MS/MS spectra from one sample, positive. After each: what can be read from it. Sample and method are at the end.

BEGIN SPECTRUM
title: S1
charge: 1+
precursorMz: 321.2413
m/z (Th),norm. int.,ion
67.055,8,C5H7+
69.070,14,C5H9+
71.086,7,C5H11+
81.070,15,C6H9+
83.086,14,C6H11+
93.070,9,C7H9+
95.086,16,C7H11+
97.101,15,C7H13+
107.086,11,C8H11+
109.101,11,C8H13+
111.117,8,C8H15+
119.086,9,C9H11+
121.101,9,
123.080,20,C8H11O+
133.101,9,C10H13+
147.117,7,C11H15+
179.143,48,C12H19O+
245.226,11,C18H29+ loss of C2H4O3
263.237,11,C18H31O+ loss of C2H2O2
265.180,18,C16H25O3+ loss of C4H8
303.231,10,C20H31O2+ loss of H2O
321.242,100,precursor
END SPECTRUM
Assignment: Tentatively the lipid FA 20:4;O (C20H32O3, [M+H]+). Retention time: 5.2 min.

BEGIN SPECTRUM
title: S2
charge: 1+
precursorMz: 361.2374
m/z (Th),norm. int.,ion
69.070,5,C5H9+
81.070,7,C6H9+
93.070,5,C7H9+
95.086,5,C7H11+
107.086,5,C8H11+
109.101,4,
135.117,5,C10H15+
149.096,8,C10H13O+
153.127,4,
165.091,100,C10H13O2+
166.094,10,
177.091,9,C11H13O2+
177.127,5,C12H17O+
189.091,4,C12H13O2+
191.106,7,C12H15O2+
203.107,15,C13H15O2+
205.122,20,C13H17O2+
217.122,4,
301.180,4,
311.199,4,C21H27O2+ loss of CH6O2
329.211,12,C21H29O3+ loss of CH4O
361.238,8,precursor
END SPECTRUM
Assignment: Ion C22H33O4+, likely [M+H]+ of C22H32O4; structure open. Likely class: Benzopyrans. Retention time: 5.2 min.
Possible structures for C22H32O4 [M+H]+ (probability): COC(=O)CCC(C)=CCCC1(C)CCc2c(C)c(O)c(C)c(C)c2O1 (in silico): 0.19 | other: 0.81

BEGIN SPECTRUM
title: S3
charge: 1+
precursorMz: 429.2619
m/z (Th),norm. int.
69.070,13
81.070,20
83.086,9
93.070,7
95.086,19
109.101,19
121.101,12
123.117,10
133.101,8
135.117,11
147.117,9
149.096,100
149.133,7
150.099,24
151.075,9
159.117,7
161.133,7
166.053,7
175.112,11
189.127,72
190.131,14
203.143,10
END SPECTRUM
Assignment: Fragments with one fitting formula: 161.133 C12H17+, 159.117 C12H15+, 149.133 C11H17+, 147.117 C11H15+, 135.117 C10H15+, 133.101 C10H13+, 123.117 C9H15+, 109.101 C8H13+, 95.086 C7H11+, 93.070 C7H9+, 83.086 C6H11+, 81.070 C6H9+, 69.070 C5H9+. No confident formula. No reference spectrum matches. Retention time: 5.2 min.

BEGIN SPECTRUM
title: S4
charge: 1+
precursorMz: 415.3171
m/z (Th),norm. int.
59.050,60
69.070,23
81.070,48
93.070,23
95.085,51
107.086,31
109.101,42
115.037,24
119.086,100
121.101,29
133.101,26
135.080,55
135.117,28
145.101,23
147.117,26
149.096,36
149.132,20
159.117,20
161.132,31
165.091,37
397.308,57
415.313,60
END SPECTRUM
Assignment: Precursor loses H2O to 397.308. Tentative formulas, best first: C22H43N2O5+, score 0.86. If right, neutral C22H42N2O5, [M+H]+. Assuming C22H43N2O5+: main product ions: 397.308 C22H41N2O4+, 165.091 C10H13O2+, 161.132 C12H17+, 159.117 C12H15+, 149.132 C11H17+, 149.096 C10H13O+, 147.117 C11H15+, 145.101 C11H13+, 135.117 C10H15+, 135.080 C9H11O+, 133.101 C10H13+, 119.086 C9H11+, 109.101 C8H13+, 107.086 C8H11+, 95.085 C7H11+, 93.070 C7H9+, 81.070 C6H9+, 69.070 C5H9+, 59.050 C3H7O+. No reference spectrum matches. Retention time: 5.2 min.

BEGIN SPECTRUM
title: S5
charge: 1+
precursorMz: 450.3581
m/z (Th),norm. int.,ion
69.070,17,C5H9+
81.070,28,C6H9+
93.070,16,C7H9+
95.086,35,C7H11+
107.086,23,C8H11+
109.101,29,C8H13+
119.085,35,C9H11+
121.101,24,
123.117,14,C9H15+
133.101,18,C10H13+
135.117,16,C10H15+
145.101,15,C11H13+
147.117,23,C11H15+
149.133,16,C11H17+
153.127,16,C10H17O+
159.117,16,C12H15+
161.133,20,C12H17+
165.091,26,C10H13O2+
201.163,18,C15H21+
255.211,14,
397.310,100,C27H41O2+ loss of 2 H2O + NH3
398.314,27,
END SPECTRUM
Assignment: Best ion formula, uncertain: C27H48NO4+. Retention time: 5.3 min.
Possible structures for C27H44O4 [M+NH4]+ (probability): Calcitetrol, C=C1C(=CC=C2CCCC3(C)C2CCC3C(C)CCC(O)C(C)(C)O)CC(O)CC1O: 0.16 | 3beta,7alpha-Dihydroxy-5-cholestenoate, CC(CCCC(C)C1CCC2C3C(O)C=C4CC(O)CCC4(C)C3CCC12C)C(=O)O: 0.06 | 1alpha,23S,25-trihydroxycholecalciferol, C=C1C(=CC=C2CCCC3(C)C2CCC3C(C)CC(O)CC(C)(C)O)CC(O)CC1O: 0.04 | 1-alpha-25,26-dihydroxy-vitamin D3, C=C1C(=CC=C2CCCC3(C)C2CCC3C(C)CCCC(C)(O)CO)CC(O)CC1O: 0.03 | other: 0.71

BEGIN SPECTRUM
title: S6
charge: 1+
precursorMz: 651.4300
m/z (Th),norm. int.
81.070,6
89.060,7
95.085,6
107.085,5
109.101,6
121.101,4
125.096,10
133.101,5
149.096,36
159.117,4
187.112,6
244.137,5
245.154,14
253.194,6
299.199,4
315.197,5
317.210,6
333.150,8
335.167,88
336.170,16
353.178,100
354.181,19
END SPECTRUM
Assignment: Fragments with one fitting formula: 133.101 C10H13+, 109.101 C8H13+, 107.085 C8H11+, 95.085 C7H11+, 89.060 C4H9O2+, 81.070 C6H9+. No confident formula. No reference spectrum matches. Retention time: 5.3 min.

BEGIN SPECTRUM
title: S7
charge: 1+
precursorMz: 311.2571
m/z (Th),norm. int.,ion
67.055,21,C5H7+
69.070,12,C5H9+
71.086,100,C5H11+
81.070,43,C6H9+
83.086,12,C6H11+
93.070,13,C7H9+
95.085,40,C7H11+
99.080,94,C6H11O+
107.085,13,C8H11+
109.101,18,C8H13+
121.101,21,
123.117,11,C9H15+
135.117,14,C10H15+
147.117,58,C11H15+
153.127,11,C10H17O+
163.148,13,C12H19+
165.127,19,C11H17O+
243.211,22,C18H27+ loss of CH8O3
261.221,27,C18H29O+ loss of CH6O2
279.231,87,C18H31O2+ loss of CH4O
280.235,20,
311.257,12,precursor
END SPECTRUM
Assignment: Tentatively the lipid FA 18:2;O methyl ester (C19H34O3, [M+H]+). Retention time: 5.3 min.

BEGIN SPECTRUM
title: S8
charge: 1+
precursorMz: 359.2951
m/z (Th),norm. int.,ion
67.055,7,C5H7+
69.070,7,C5H9+
81.070,28,C6H9+
83.086,8,C6H11+
93.070,8,C7H9+
95.086,31,C7H11+
107.085,13,C8H11+
109.101,21,C8H13+
121.101,19,
123.117,11,C9H15+
135.117,27,C10H15+
149.133,23,C11H17+
151.075,58,C9H11O2+
163.148,12,C12H19+
175.112,13,C12H15O+
177.091,17,C11H13O2+
191.107,100,C12H15O2+
192.110,13,
195.138,8,C12H19O2+
205.122,16,C13H17O2+
319.224,20,
359.295,22,precursor
END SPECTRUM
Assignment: Tentatively Lithocholic acid, CC(CCC(=O)O)C1CCC2C3CCC4CC(O)CCC4(C)C3CCC12C or a related isomer (C24H40O3, [M+H-H2O]+). Likely class: Steroids and steroid derivatives. Retention time: 5.3 min.

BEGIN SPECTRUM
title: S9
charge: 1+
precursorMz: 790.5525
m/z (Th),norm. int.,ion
59.050,5,C3H7O+
71.086,4,C5H11+
87.044,5,C4H7O2+
89.060,26,C4H9O2+
95.086,5,C7H11+
109.101,2,
117.091,2,
121.101,2,
133.086,13,C6H13O3+
140.068,4,
227.201,100,C14H27O2+
228.204,12,
319.224,15,
END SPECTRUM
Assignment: Likely CCCCCCCCCCCC(=O)OCCOCCOCCOCCOCCOCCOCCOCCOCCOCCOCCOCCOCCO or a close isomer (C38H76O15, [M+NH4]+). Likely class: Fatty Acyls. Retention time: 5.3 min.
Possible structures for C38H76O15 [M+NH4]+ (probability): CCCCCCCCCCCC(=O)OCCOCCOCCOCCOCCOCCOCCOCCOCCOCCOCCOCCOCCO: 0.70 | other: 0.30

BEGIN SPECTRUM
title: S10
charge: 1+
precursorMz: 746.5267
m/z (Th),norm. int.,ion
57.070,3,
87.044,3,
89.060,26,C4H9O2+
95.086,5,C7H11+
133.086,12,C6H13O3+
227.201,100,C14H27O2+
228.204,15,
242.285,2,
END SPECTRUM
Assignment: Tentatively CCCCCCCCCCCC(=O)OCCOCCOCCOCCOCCOCCOCCOCCOCCOCCOCCOCCO or a related isomer (C36H72O14, [M+NH4]+). Likely class: Fatty Acyls. Retention time: 5.3 min.
Possible structures for C36H72O14 [M+NH4]+ (probability): CCCCCCCCCCCC(=O)OCCOCCOCCOCCOCCOCCOCCOCCOCCOCCOCCOCCO: 0.62 | other: 0.38

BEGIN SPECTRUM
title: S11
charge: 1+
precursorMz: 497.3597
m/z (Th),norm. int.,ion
57.070,13,C4H9+
69.070,3,C5H9+
71.086,14,C5H11+
73.065,3,C4H9O+
81.070,4,C6H9+
85.065,5,C5H9O+
85.101,12,C6H13+
87.044,4,C4H7O2+
89.060,56,
95.086,5,C7H11+
109.101,3,C8H13+
116.071,4,
117.091,3,C6H13O2+
133.086,28,
149.096,4,C10H13O+
177.112,8,
207.099,3,C10H16NaO3+
327.200,7,
345.241,11,
479.349,6,C30H48NaO3+ loss of H2O
481.373,5,
497.361,100,precursor
END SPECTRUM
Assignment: Ion C30H50NaO4+, likely [M+Na]+ of C30H50O4; structure open. Retention time: 5.3 min.

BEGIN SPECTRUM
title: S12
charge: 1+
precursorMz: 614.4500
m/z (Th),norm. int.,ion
81.070,6,C6H9+
83.086,3,
89.060,16,C4H9O2+
95.085,7,C7H11+
109.101,5,C8H13+
121.101,3,
123.117,3,
133.086,9,C6H13O3+
135.117,5,C10H15+
140.068,4,
149.132,4,
171.117,15,C13H15+
177.112,3,
202.084,5,
227.201,100,C14H27O2+
228.204,15,
253.195,7,C19H25+
299.199,3,
315.165,3,
317.210,3,
319.224,14,
359.295,6,
END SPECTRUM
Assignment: Tentatively CCCCCCCCCCCC(=O)OCCOCCOCCOCCOCCOCCOCCOCCOCCO or a related isomer (C30H60O11, [M+NH4]+). Likely class: Fatty Acyls. Retention time: 5.3 min.
Possible structures for C30H60O11 [M+NH4]+ (probability): CCCCCCCCCCCC(=O)OCCOCCOCCOCCOCCOCCOCCOCCOCCO: 0.63 | other: 0.37

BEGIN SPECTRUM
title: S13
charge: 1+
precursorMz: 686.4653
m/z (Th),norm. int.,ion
81.070,9,C6H9+
95.086,8,C7H11+
107.085,7,C8H11+
109.101,7,C8H13+
137.096,7,C9H13O+
145.101,6,C11H13+
149.096,100,C10H13O+
150.100,12,
165.091,13,C10H13O2+
187.112,9,C13H15O+
243.138,9,C16H19O2+
245.154,34,C16H21O2+
253.195,7,C19H25+
261.148,42,C16H21O3+
262.152,7,
263.164,27,C16H23O3+
299.199,6,C20H27O2+
315.195,6,C20H27O3+
353.249,24,C24H33O2+
354.253,7,
371.183,11,C22H27O5+
371.257,9,C24H35O3+
END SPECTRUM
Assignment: Best ion formula, uncertain: C40H64NO8+. This scan alone may not settle the call. Retention time: 5.4 min.

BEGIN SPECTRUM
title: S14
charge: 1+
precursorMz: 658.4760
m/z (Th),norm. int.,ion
67.055,11,C5H7+
69.070,9,C5H9+
81.070,18,C6H9+
89.060,21,C4H9O2+
93.070,11,C7H9+
95.086,14,C7H11+
107.085,11,C8H11+
109.101,11,C8H13+
121.101,10,
125.096,9,C8H13O+
133.086,13,C6H13O3+
185.096,9,C13H13O+
187.112,30,C13H15O+
227.201,100,C14H27O2+
228.204,12,
247.133,15,C15H19O3+
248.136,10,
275.201,11,C18H27O2+
277.215,11,C18H29O2+
291.195,9,C18H27O3+
307.224,13,
315.196,13,C20H27O3+
END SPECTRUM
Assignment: Tentatively CCCCCCCCCCCC(=O)OCCOCCOCCOCCOCCOCCOCCOCCOCCOCCO or a related isomer (C32H64O12, [M+NH4]+). This scan alone may not settle the call. Retention time: 5.4 min.
Possible structures for C32H64O12 [M+NH4]+ (probability): CCCCCCCCCCCC(=O)OCCOCCOCCOCCOCCOCCOCCOCCOCCOCCO: 0.57 | other: 0.43

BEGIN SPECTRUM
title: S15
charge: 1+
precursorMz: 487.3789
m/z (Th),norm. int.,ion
57.070,3,C4H9+
69.070,2,C5H9+
71.086,3,C5H11+
80.948,6,
81.070,4,C6H9+
85.101,2,C6H13+
89.060,3,
95.086,5,C7H11+
107.086,3,C8H11+
109.101,7,C8H13+
121.101,3,
123.117,2,C9H15+
133.101,2,C10H13+
135.117,2,C10H15+
149.096,3,C10H13O+
165.091,2,C10H13O2+
187.112,17,C13H15O+
188.070,5,
205.098,3,
315.196,3,C20H27O3+
327.231,4,C22H31O2+
487.378,100,precursor
END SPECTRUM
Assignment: Best ion formula, uncertain: C31H51O4+. This scan alone may not settle the call. Retention time: 5.4 min.

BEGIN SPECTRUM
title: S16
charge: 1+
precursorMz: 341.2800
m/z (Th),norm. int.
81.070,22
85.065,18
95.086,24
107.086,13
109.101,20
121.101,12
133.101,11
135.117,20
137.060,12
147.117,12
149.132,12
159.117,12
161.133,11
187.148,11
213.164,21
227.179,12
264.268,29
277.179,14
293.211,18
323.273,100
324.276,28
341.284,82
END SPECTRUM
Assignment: Fragments with one fitting formula: 161.133 C12H17+, 149.132 C11H17+, 147.117 C11H15+, 135.117 C10H15+, 133.101 C10H13+, 109.101 C8H13+, 107.086 C8H11+, 95.086 C7H11+, 81.070 C6H9+. No confident formula. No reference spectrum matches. Retention time: 5.4 min.

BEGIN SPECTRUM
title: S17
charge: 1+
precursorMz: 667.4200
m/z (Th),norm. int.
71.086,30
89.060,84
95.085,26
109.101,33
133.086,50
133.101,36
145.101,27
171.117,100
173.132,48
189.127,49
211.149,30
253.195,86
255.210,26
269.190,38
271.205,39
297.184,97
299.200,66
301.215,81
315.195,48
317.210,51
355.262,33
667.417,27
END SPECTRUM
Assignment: Fragments with one fitting formula: 173.132 C13H17+, 171.117 C13H15+, 145.101 C11H13+, 133.101 C10H13+, 109.101 C8H13+, 95.085 C7H11+, 89.060 C4H9O2+, 71.086 C5H11+. Possible markers: 89.060 (polyethylene glycol unit). Tentative formulas, best first: C40H59O8+, score 0.16. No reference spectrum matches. Retention time: 5.4 min.

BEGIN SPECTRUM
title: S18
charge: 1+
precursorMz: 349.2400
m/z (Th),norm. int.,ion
57.070,7,C4H9+
69.070,7,C5H9+
71.086,9,C5H11+
81.070,8,C6H9+
83.086,4,C6H11+
89.060,17,
95.085,12,C7H11+
107.086,5,C8H11+
109.101,7,C8H13+
121.101,5,
123.080,13,C8H11O+
133.086,7,
147.117,5,C11H15+
151.075,100,C9H11O2+
152.079,10,
179.143,72,C12H19O+
180.146,10,
191.107,8,C12H15O2+
293.210,5,C18H29O3+ loss of C3H4O
317.210,5,C20H29O3+ loss of CH4O
331.263,5,
349.235,81,precursor
END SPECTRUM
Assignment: Best ion formula, uncertain: C21H33O4+. This scan alone may not settle the call. Retention time: 5.4 min.

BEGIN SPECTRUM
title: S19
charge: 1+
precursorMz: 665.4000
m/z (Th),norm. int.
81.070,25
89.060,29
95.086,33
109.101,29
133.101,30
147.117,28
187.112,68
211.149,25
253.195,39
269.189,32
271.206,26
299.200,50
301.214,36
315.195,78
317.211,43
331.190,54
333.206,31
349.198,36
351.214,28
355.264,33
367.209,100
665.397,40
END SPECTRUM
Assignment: Fragments with one fitting formula: 147.117 C11H15+, 133.101 C10H13+, 109.101 C8H13+, 95.086 C7H11+, 89.060 C4H9O2+, 81.070 C6H9+. Possible markers: 89.060 (polyethylene glycol unit). No confident formula. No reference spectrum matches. Retention time: 5.4 min.

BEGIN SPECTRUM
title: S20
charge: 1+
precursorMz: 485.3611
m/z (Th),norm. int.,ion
57.070,10,C4H9+
59.050,3,C3H7O+
69.070,2,C5H9+
71.086,10,C5H11+
73.029,3,C3H5O2+
80.055,2,
81.070,4,C6H9+
85.101,7,C6H13+
87.044,3,C4H7O2+
89.060,25,
95.086,3,C7H11+
102.068,2,
107.085,2,C8H11+
109.101,4,C8H13+
121.101,2,
133.086,14,
133.101,2,C10H13+
177.113,4,
202.962,5,
220.973,6,
447.345,2,C28H47O4+ loss of C3H2
485.364,100,precursor
END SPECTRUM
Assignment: Best ion formula, uncertain: C31H49O4+. This scan alone may not settle the call. Retention time: 5.4 min.

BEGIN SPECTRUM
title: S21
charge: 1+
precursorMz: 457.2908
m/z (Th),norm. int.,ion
69.070,7,C5H9+
81.070,17,C6H9+
93.070,9,C7H9+
95.086,18,C7H11+
107.086,11,C8H11+
109.101,20,C8H13+
119.086,7,C9H11+
121.101,32,
123.117,18,C9H15+
133.101,6,C10H13+
135.117,13,C10H15+
139.112,9,C9H15O+
147.117,7,C11H15+
149.096,8,C10H13O+
149.132,10,C11H17+
161.133,7,C12H17+
163.148,6,C12H19+
165.091,5,C10H13O2+
167.107,11,C10H15O2+
175.148,5,C13H19+
189.164,5,C14H21+
457.292,100,precursor
END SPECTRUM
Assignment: Best ion formula, uncertain: C28H41O5+. This scan alone may not settle the call. Retention time: 5.4 min.

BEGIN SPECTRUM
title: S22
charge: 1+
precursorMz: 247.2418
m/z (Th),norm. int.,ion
57.070,5,C4H9+
67.055,13,C5H7+
69.070,10,C5H9+
79.054,10,C6H7+
81.070,26,C6H9+
83.086,8,C6H11+
93.070,24,C7H9+
95.086,33,C7H11+
107.086,22,C8H11+
109.101,19,C8H13+
121.101,37,
123.117,10,C9H15+
124.087,100,
125.091,5,
135.117,39,C10H15+
137.132,6,C10H17+
149.133,27,C11H17+ loss of C7H14
163.148,20,C12H19+ loss of C6H12
165.164,5,C12H21+ loss of C6H10
177.164,14,C13H21+ loss of C5H10
191.179,9,C14H23+ loss of C4H8
247.242,80,precursor
END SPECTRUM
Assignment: Composition C18H31+; not identified further. Retention time: 5.4 min.
Possible structures (probability): octadeca-7,9,12-trien-6-ol, CCCCCC=CCC=CC=CC(O)CCCCC as [M+H-H2O]+: 0.16 | octadeca-9,12,15-trien-8-ol, CCC=CCC=CCC=CC(O)CCCCCCC as [M+H-H2O]+: 0.08 | octadeca-3,6,9,12-tetraene, CCC=CCC=CCC=CCC=CCCCCC as [M+H]+: 0.06 | other: 0.70

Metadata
Sample origin: Rattus norvegicus
MS platform: Q Exactive
Material: feces
Project: ONR RatStudy
